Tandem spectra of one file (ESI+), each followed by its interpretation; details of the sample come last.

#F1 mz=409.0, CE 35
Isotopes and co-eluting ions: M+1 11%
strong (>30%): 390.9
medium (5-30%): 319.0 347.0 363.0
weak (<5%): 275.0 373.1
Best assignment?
Reads as inorganic or metal-containing ion. This scan alone may not settle the call. Estimated probability 0.78. It comes off at 10.0 min.

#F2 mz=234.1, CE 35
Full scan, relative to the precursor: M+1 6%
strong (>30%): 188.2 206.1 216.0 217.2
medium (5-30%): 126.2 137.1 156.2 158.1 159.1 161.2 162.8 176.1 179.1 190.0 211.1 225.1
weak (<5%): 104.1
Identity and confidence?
Best ion formula, uncertain: C8H12NO7+. This ion alone may not settle the call. It comes off at 10.2 min.

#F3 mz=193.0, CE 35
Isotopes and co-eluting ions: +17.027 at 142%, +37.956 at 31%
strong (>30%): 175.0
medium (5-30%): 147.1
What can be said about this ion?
Best ion formula, uncertain: C6H9O7+. This scan alone may not settle the call. It comes off at 10.0 min.

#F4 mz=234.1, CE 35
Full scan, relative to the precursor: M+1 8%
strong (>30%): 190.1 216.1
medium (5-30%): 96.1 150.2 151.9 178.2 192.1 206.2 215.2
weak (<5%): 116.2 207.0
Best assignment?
Best ion formula, uncertain: C8H12NO7+. This ion alone may not settle the call. It comes off at 10.1 min.

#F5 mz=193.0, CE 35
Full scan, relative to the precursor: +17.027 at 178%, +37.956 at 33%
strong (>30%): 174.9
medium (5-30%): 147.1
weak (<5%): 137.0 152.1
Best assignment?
Reads as inorganic or metal-containing ion. Estimated probability 0.65. It comes off at 10.0 min.

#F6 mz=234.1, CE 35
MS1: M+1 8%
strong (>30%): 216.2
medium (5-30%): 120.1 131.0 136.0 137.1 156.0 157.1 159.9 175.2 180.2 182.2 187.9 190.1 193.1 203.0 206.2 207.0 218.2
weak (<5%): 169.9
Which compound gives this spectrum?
Best ion formula, uncertain: C8H12NO7+. This ion alone may not settle the call. It comes off at 10.0 min.

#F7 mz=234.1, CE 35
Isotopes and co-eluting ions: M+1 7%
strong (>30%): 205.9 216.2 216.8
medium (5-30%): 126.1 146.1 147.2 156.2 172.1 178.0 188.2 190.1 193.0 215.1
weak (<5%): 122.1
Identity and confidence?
Best ion formula, uncertain: C8H12NO7+. This ion alone may not settle the call. It comes off at 10.2 min.

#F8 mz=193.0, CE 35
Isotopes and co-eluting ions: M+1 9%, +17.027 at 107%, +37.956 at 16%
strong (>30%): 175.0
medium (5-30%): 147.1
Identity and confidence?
Composition C6H9O7+; not identified further. This scan alone may not settle the call. It comes off at 10.1 min.

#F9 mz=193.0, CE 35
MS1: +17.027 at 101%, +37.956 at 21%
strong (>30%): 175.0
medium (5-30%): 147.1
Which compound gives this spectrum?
Composition C6H9O7+; not identified further. This scan alone may not settle the call. It comes off at 10.2 min.

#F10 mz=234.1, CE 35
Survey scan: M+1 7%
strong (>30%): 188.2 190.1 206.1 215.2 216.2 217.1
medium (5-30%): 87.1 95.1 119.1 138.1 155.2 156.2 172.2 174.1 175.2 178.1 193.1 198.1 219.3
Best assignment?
Best ion formula, uncertain: C8H12NO7+. This ion alone may not settle the call. It comes off at 10.0 min.

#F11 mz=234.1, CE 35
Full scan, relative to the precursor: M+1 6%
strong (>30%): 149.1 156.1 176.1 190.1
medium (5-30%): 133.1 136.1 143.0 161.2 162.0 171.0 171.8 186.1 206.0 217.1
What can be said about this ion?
Best ion formula, uncertain: C8H12NO7+. This ion alone may not settle the call. It comes off at 10.1 min.

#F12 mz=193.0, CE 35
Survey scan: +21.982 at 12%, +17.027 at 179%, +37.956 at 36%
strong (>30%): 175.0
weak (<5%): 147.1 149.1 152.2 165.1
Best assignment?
Composition C6H9O7+; not identified further. This scan alone may not settle the call. It comes off at 10.0 min.

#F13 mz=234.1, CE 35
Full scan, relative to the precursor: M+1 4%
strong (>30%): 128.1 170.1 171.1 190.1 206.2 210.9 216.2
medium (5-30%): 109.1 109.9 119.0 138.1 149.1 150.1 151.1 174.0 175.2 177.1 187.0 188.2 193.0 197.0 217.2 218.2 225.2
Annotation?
Best ion formula, uncertain: C8H12NO7+. This ion alone may not settle the call. It comes off at 10.0 min.

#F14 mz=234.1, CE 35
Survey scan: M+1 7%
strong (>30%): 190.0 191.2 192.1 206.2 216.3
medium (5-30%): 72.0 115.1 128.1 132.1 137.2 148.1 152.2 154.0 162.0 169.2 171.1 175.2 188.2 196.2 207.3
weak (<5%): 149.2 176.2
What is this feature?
Best ion formula, uncertain: C8H12NO7+. This ion alone may not settle the call. It comes off at 10.1 min.

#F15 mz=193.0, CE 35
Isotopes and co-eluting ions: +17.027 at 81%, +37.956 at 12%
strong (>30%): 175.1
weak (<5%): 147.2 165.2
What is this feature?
Composition C6H9O7+; not identified further. This scan alone may not settle the call. It comes off at 10.1 min.

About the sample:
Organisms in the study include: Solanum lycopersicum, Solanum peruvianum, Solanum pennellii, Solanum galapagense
Mass spectrometer: LTQ-FT (Thermo Fisher Scientific)
Sample: tissue: fruit; organism: Solanum lycopersicum; cultivar: Furikoma
Title: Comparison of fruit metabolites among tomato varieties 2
